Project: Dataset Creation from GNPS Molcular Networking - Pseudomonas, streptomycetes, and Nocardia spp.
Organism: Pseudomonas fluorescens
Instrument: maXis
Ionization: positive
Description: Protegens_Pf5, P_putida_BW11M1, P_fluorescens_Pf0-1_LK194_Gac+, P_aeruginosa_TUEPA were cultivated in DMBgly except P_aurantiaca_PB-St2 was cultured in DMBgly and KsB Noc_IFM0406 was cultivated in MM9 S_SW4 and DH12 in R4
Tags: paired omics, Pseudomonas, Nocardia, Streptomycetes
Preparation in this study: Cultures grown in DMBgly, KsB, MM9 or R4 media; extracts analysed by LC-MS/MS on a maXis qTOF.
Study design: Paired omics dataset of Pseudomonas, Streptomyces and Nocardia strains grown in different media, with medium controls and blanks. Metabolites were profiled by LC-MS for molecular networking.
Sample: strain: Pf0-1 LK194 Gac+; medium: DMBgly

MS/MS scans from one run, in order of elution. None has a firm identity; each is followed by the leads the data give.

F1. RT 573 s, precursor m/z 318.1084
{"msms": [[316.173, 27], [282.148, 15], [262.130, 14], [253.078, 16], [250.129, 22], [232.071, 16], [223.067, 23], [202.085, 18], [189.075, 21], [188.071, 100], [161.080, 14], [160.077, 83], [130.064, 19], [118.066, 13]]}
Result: Formula candidates: C15H16N3O5+, score 0.14. Small ions: 118.066 C8H8N+.

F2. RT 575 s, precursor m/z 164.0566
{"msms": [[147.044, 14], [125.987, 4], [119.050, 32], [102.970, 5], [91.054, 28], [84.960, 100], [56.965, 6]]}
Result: Composition C6H6N5O+; not identified further. May be an in-source fragment. Some main peaks are unassigned, so the spectrum may be mixed.

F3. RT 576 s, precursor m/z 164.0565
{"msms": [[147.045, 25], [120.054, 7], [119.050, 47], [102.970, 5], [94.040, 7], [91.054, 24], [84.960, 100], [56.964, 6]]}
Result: Composition C6H6N5O+; not identified further. May be an in-source fragment. Some main peaks are unassigned, so the spectrum may be mixed.

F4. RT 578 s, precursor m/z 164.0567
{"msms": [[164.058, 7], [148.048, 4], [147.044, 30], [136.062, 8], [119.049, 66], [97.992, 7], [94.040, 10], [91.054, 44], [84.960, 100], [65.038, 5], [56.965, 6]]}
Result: Small ions: 94.040 C4H4N3+, 91.054 C7H7+.

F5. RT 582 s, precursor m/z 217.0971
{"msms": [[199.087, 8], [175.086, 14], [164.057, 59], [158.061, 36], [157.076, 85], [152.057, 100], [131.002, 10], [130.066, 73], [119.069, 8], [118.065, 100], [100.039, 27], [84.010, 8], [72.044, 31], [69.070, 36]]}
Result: Tentatively N-Acetyl-beta-oxotryptamine, CC(=O)NCC(=O)c1c[nH]c2ccccc12 or a related isomer (C12H12N2O2, [M+H]+).
Peak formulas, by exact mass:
- 69.070 = C5H9+ loss of C7H4N2O2
- 72.044 = C3H6NO+ loss of C9H7NO
- 100.039 = C4H6NO2+ loss of C8H7N
- 118.065 = C8H8N+ loss of C4H5NO2
- 130.066 = C9H8N+ loss of C3H5NO2
- 157.076 = C10H9N2+ loss of C2H4O2
- 158.061 = C10H8NO+ loss of C2H5NO
- 175.086 = C10H11N2O+ loss of C2H2O
- 199.087 = C12H11N2O+ loss of H2O
Possible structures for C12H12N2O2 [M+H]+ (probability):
- N-Acetyl-beta-oxotryptamine, CC(=O)NCC(=O)c1c[nH]c2ccccc12 0.42
- N-[(1S)-1-(1H-indol-3-yl)-2-oxoethyl]acetamide, CC(=O)NC(C=O)c1c[nH]c2ccccc12 0.04
- none of these 0.54

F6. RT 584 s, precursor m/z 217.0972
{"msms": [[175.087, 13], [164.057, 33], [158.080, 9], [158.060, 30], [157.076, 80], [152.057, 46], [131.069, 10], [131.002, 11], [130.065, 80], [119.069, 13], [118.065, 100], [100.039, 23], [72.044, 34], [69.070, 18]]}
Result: Tentatively N-Acetyl-beta-oxotryptamine, CC(=O)NCC(=O)c1c[nH]c2ccccc12 or a related isomer (C12H12N2O2, [M+H]+).
Peak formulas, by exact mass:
- 69.070 = C5H9+ loss of C7H4N2O2
- 72.044 = C3H6NO+ loss of C9H7NO
- 100.039 = C4H6NO2+ loss of C8H7N
- 118.065 = C8H8N+ loss of C4H5NO2
- 130.065 = C9H8N+ loss of C3H5NO2
- 157.076 = C10H9N2+ loss of C2H4O2
- 158.060 = C10H8NO+ loss of C2H5NO
- 164.057 = C8H8N2O2+•
- 175.087 = C10H11N2O+ loss of C2H2O
Possible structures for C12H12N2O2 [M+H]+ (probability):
- N-Acetyl-beta-oxotryptamine, CC(=O)NCC(=O)c1c[nH]c2ccccc12 0.42
- N-[(1S)-1-(1H-indol-3-yl)-2-oxoethyl]acetamide, CC(=O)NC(C=O)c1c[nH]c2ccccc12 0.04
- none of these 0.54

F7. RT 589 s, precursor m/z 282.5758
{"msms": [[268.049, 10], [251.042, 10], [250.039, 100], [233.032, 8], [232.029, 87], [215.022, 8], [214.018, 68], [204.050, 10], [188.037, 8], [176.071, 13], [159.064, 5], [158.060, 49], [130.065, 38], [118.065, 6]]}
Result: Not annotated.

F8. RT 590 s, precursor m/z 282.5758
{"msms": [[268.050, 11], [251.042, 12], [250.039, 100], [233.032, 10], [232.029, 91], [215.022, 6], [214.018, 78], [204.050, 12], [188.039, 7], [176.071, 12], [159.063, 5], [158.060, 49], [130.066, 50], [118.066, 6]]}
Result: Unassigned.

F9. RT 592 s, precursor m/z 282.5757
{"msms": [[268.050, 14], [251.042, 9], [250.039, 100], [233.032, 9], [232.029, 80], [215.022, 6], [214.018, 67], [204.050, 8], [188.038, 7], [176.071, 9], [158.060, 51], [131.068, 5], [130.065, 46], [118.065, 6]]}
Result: Unknown.

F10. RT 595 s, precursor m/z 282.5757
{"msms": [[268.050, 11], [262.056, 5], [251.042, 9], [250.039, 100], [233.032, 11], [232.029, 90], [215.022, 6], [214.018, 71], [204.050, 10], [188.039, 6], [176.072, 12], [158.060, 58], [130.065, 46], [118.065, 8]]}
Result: Not annotated.

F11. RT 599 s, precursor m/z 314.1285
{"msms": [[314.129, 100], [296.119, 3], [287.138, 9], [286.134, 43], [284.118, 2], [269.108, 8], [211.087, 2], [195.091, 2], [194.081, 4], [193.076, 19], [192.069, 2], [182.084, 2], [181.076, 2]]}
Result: Likely formula C20H15N3O ([M+H]+, ion C20H16N3O+).
Peak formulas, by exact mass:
- 181.076 = C12H9N2+ loss of C8H7NO
- 193.076 = C13H9N2+ loss of C7H7NO
- 195.091 = C13H11N2+ loss of C7H5NO
- 211.087 = C13H11N2O+ loss of C7H5N
- 269.108 = C19H13N2+ loss of CH3NO
- 284.118 = C19H14N3+ loss of CH2O
- 286.134 = C19H16N3+ loss of CO
- 296.119 = C20H14N3+ loss of H2O
- 314.129 = C20H16N3O+ precursor
Possible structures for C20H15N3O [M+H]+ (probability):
- O=CNc1ccccc1C1=Nc2ccccc2Nc2ccccc21 (in silico) 0.15
- none of these 0.85

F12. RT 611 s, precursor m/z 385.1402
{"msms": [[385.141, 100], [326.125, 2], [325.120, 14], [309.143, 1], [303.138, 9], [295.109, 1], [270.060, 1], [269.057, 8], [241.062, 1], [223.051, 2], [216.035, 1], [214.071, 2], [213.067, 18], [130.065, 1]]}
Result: Ion formula probably C23H22NaO4+.
Peak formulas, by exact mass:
- 241.062 = C16H10NaO+ loss of C7H12O3
- 269.057 = C17H10NaO2+ loss of C6H12O2
- 295.109 = C20H16NaO+ loss of C3H6O3
- 303.138 = C21H19O2+ loss of C2H3NaO2
- 325.120 = C21H18NaO2+ loss of C2H4O2
- 385.141 = C23H22NaO4+ precursor

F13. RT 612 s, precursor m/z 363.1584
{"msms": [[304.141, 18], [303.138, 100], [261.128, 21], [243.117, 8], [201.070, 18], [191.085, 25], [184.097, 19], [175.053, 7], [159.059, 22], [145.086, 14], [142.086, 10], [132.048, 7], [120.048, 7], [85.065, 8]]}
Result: Formula candidates: C15H27N2O6S+, score 0.39. Neutral losses: C2H4O2 to 303.138. Small ions: 145.086 C7H13O3+, 85.065 C5H9O+.

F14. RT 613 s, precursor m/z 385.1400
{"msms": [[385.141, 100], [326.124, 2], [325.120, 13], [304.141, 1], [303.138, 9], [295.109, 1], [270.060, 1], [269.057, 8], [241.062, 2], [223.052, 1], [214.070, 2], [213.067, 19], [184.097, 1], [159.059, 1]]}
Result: Ion formula probably C23H22NaO4+.
Peak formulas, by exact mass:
- 241.062 = C16H10NaO+ loss of C7H12O3
- 269.057 = C17H10NaO2+ loss of C6H12O2
- 295.109 = C20H16NaO+ loss of C3H6O3
- 303.138 = C21H19O2+ loss of C2H3NaO2
- 325.120 = C21H18NaO2+ loss of C2H4O2
- 385.141 = C23H22NaO4+ precursor

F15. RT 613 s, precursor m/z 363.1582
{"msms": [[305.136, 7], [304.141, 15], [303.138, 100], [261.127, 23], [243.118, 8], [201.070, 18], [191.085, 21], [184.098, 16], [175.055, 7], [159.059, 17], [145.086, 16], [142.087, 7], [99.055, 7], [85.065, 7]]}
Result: Formula candidates: C15H27N2O6S+, score 0.54. If right, neutral C15H26N2O6S, [M+H]+. Assuming C15H27N2O6S+: assigned ions: 303.138 C13H23N2O4S+, 261.127 C11H21N2O3S+, 243.118 C11H19N2O2S+, 201.070 C8H13N2O2S+, 184.098 C9H14NO3+, 159.059 C6H11N2OS+, 145.086 C7H13O3+, 142.087 C7H12NO2+, 99.055 C4H7N2O+, 85.065 C5H9O+. Neutral losses: C2H4O2 to 303.138.

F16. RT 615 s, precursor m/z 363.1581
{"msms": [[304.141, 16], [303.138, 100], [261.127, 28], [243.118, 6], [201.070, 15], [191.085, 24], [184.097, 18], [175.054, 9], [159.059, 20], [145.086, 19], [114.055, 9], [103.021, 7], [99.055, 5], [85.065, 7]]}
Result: Formula candidates: C15H27N2O6S+, score 0.54. If right, neutral C15H26N2O6S, [M+H]+. Assuming C15H27N2O6S+: fragments: 303.138 C13H23N2O4S+, 261.127 C11H21N2O3S+, 243.118 C11H19N2O2S+, 201.070 C8H13N2O2S+, 184.097 C9H14NO3+, 159.059 C6H11N2OS+, 145.086 C7H13O3+, 114.055 C5H8NO2+, 103.021 C4H7OS+, 99.055 C4H7N2O+, 85.065 C5H9O+. Neutral losses: C2H4O2 to 303.138.

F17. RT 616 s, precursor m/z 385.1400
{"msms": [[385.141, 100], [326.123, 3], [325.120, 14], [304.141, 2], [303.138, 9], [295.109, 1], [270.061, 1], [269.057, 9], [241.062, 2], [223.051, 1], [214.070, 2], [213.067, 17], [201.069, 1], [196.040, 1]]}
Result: Ion formula probably C23H22NaO4+.
Peak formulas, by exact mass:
- 241.062 = C16H10NaO+ loss of C7H12O3
- 269.057 = C17H10NaO2+ loss of C6H12O2
- 295.109 = C20H16NaO+ loss of C3H6O3
- 303.138 = C21H19O2+ loss of C2H3NaO2
- 325.120 = C21H18NaO2+ loss of C2H4O2
- 385.141 = C23H22NaO4+ precursor

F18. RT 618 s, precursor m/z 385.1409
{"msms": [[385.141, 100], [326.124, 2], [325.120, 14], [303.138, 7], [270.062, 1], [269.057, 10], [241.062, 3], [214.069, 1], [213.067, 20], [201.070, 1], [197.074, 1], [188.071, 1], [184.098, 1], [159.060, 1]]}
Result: Ion formula probably C23H22NaO4+.
Peak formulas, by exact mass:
- 201.070 = C16H9+ loss of C7H13NaO4
- 241.062 = C16H10NaO+ loss of C7H12O3
- 269.057 = C17H10NaO2+ loss of C6H12O2
- 303.138 = C21H19O2+ loss of C2H3NaO2
- 325.120 = C21H18NaO2+ loss of C2H4O2
- 385.141 = C23H22NaO4+ precursor

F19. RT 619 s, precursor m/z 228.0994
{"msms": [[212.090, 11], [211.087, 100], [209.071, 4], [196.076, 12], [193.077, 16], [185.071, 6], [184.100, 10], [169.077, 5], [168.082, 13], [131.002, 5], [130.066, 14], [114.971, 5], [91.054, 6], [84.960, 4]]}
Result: Small ions: 130.066 C9H8N+, 91.054 C7H7+.

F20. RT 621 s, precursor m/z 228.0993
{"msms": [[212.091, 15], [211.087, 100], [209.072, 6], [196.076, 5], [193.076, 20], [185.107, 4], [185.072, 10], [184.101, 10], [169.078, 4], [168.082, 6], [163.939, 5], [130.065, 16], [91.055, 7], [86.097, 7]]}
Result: Small ions: 130.065 C9H8N+, 91.055 C7H7+, 86.097 C5H12N+.

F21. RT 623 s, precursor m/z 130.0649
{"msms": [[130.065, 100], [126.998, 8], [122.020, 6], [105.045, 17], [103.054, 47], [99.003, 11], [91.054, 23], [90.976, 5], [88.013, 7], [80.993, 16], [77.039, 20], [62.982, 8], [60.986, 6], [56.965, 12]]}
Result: Composition C9H8N+; not identified further.

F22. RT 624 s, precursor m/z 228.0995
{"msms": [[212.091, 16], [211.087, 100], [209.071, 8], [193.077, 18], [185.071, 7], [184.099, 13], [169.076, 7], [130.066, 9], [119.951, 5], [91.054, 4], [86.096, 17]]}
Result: Small ions: 130.066 C9H8N+, 86.096 C5H12N+.

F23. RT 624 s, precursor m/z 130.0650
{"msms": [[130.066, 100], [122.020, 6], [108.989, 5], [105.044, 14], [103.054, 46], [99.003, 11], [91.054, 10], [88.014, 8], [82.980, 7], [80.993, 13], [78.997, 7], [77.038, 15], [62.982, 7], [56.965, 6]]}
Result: Composition C9H8N+; not identified further.

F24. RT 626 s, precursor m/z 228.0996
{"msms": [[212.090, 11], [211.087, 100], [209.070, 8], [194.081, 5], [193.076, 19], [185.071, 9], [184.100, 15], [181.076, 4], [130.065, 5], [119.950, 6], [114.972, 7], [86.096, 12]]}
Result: Small ions: 130.065 C9H8N+, 86.096 C5H12N+.

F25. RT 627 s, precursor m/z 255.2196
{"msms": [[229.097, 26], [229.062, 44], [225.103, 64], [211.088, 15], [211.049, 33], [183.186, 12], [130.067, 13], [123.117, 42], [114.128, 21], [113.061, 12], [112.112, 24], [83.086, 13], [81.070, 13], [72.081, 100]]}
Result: Small ions: 114.128 C7H16N+, 72.081 C4H10N+.

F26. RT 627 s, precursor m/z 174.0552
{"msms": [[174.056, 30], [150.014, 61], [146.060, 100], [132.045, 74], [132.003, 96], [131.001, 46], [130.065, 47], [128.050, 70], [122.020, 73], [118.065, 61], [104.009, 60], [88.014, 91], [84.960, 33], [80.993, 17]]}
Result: Composition C10H8NO2+; not identified further. Some main peaks are unassigned, so the spectrum may be mixed.

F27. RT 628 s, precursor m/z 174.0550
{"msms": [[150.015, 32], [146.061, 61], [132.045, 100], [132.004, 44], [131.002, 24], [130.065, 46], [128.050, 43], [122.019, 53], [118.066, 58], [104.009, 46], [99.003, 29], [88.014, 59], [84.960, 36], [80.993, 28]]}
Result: Composition C10H8NO2+; not identified further. Some main peaks are unassigned, so the spectrum may be mixed.

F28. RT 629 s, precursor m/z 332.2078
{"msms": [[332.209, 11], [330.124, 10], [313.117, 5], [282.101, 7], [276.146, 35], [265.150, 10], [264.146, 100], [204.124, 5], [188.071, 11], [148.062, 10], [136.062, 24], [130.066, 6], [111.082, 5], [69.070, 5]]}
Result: Ion formula probably C17H26N5O2+. Class: Imidazopyrimidines.
Peak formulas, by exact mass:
- 69.070 = C5H9+
- 111.082 = C7H11O+
- 130.066 = C9H8N+
- 136.062 = C5H6N5+ loss of C12H20O2
- 148.062 = C6H6N5+ loss of C11H20O2
- 188.071 = C11H10NO2+ loss of C6H16N4
- 204.124 = C10H14N5+ loss of C7H12O2
- 264.146 = C12H18N5O2+ loss of C5H8
- 276.146 = C13H18N5O2+ loss of C4H8
- 332.209 = C17H26N5O2+ precursor

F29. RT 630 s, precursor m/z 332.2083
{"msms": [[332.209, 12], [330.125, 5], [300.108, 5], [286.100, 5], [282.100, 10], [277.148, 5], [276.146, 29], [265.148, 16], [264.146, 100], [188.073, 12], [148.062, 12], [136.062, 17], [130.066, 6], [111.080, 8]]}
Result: Ion formula probably C17H26N5O2+. Class: Imidazopyrimidines.
Peak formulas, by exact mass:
- 111.080 = C7H11O+
- 130.066 = C9H8N+
- 136.062 = C5H6N5+ loss of C12H20O2
- 148.062 = C6H6N5+ loss of C11H20O2
- 264.146 = C12H18N5O2+ loss of C5H8
- 276.146 = C13H18N5O2+ loss of C4H8
- 332.209 = C17H26N5O2+ precursor
